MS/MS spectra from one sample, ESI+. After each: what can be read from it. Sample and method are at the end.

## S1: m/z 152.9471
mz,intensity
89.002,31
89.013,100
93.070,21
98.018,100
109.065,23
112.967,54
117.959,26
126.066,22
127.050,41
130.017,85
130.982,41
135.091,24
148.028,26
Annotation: No annotation. Retention time: 434 s.

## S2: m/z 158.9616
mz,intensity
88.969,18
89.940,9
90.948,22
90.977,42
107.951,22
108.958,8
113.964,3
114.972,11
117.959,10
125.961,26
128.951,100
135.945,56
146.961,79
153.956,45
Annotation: Likely inorganic or metal-containing ion. Retention time: 438 s.

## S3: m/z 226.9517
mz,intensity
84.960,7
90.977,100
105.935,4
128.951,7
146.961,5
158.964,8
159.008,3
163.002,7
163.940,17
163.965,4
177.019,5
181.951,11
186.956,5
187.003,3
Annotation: Likely inorganic or metal-containing ion. Retention time: 439 s.

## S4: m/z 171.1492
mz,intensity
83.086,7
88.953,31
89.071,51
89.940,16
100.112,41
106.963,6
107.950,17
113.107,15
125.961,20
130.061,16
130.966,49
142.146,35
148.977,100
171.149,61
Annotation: Likely formula C9H18N2O ([M+H]+, ion C9H19N2O+). Much of the strong signal is not assigned to this ion. Retention time: 442 s.

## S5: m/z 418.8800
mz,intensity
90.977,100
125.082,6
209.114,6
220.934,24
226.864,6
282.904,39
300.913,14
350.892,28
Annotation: Likely inorganic or metal-containing ion. Retention time: 442 s.

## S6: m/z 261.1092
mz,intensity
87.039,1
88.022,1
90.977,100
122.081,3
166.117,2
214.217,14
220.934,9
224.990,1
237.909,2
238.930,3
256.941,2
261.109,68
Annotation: Likely inorganic or metal-containing ion. Retention time: 443 s.

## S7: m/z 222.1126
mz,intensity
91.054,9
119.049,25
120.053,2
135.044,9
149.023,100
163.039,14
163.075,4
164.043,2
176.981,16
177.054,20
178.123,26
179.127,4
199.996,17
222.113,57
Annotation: Best ion formula, uncertain: C12H16NO3+. Retention time: 445 s.
Fragment ions: 91.054 C7H7+ (C5H9NO3 lost); 119.049 C8H7O+ (C4H9NO2 lost); 135.044 C8H7O2+ (C4H9NO lost); 149.023 C8H5O3+ (C4H11N lost); 163.039 C9H7O3+ (C3H9N lost); 163.075 C10H11O2+ (C2H5NO lost); 177.054 C10H9O3+ (C2H7N lost); 178.123 C11H16NO+ (CO2 lost); 222.113 precursor

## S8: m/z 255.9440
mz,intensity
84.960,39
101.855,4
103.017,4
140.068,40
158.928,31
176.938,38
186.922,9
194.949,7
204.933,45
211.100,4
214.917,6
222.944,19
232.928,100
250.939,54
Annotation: Likely inorganic or metal-containing ion. Retention time: 445 s.

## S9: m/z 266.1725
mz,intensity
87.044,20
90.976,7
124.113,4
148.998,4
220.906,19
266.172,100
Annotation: Best ion formula, uncertain: C13H25NNaO3+. This ion alone may not settle the call. Retention time: 446 s.

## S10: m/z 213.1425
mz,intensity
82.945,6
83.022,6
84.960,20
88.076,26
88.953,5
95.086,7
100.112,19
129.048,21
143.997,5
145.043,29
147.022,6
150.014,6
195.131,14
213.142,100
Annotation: Precursor loses H2O to 195.131. Retention time: 450 s.

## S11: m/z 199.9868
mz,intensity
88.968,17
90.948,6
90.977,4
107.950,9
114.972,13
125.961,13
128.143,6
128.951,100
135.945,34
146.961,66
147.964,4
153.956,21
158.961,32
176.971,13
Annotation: Likely inorganic or metal-containing ion. Retention time: 456 s.

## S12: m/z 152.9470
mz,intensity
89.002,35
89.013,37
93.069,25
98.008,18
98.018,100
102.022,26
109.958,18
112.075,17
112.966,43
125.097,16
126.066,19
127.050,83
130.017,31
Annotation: Unassigned. Retention time: 457 s.

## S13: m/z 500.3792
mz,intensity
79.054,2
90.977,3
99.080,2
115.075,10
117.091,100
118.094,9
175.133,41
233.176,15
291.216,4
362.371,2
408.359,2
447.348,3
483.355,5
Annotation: Likely PPG (8), CC(O)COC(C)COC(C)COC(C)COC(C)COC(C)COC(C)COC(C)CO (C24H50O9, [M+NH4]+). Retention time: 459 s.
Candidates for C24H50O9 [M+NH4]+, with the chance of each: 0.76 PPG (8), CC(O)COC(C)COC(C)COC(C)COC(C)COC(C)COC(C)COC(C)CO; 0.05 OCCCOCCCOCCCOCCCOCCCOCCCOCCCOCCCO; 0.04 CC(O)COC(C)COC(C)COC(C)COCC(C)OCC(C)OCC(C)OCC(C)O; 0.15 not listed
Fragment ions: 115.075 C6H11O2+; 117.091 C6H13O2+; 175.133 C9H19O3+; 233.176 C12H25O4+; 483.355 C24H51O9+ (NH3 lost)

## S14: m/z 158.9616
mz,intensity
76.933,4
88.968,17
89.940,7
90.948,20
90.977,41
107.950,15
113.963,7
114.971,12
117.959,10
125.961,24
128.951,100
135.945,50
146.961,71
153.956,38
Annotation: Likely inorganic or metal-containing ion. Retention time: 460 s.

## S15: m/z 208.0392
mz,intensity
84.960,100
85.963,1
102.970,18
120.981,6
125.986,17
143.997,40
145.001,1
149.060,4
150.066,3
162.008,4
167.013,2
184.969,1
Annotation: Likely calcium adduct ion: CaC7H10N3O2+. Retention time: 467 s.

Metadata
Instrument: Q Exactive
Sample metadata: method: positive mode; run type: blank
Title: Marine DOM Hawaii K-Bay Survey
